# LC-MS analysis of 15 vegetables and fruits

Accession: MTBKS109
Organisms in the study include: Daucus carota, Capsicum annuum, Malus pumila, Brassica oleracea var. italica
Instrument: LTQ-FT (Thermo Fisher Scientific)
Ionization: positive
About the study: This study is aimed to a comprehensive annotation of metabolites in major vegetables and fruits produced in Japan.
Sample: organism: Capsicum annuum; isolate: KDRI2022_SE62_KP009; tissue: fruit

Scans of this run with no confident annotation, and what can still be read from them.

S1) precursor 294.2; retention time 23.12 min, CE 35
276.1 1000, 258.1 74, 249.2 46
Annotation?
Tentative composition C12H24NO7+. This spectrum alone may not be enough to confirm it.

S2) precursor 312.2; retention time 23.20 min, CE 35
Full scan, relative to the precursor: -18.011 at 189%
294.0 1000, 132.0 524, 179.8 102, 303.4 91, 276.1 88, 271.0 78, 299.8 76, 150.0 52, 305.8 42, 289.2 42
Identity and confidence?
Tentative composition C12H26NO8+. This spectrum alone may not be enough to confirm it.

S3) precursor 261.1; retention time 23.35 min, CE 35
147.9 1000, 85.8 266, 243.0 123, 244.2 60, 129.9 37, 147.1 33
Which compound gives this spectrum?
Tentative composition C11H21N2O5+. This spectrum alone may not be enough to confirm it.
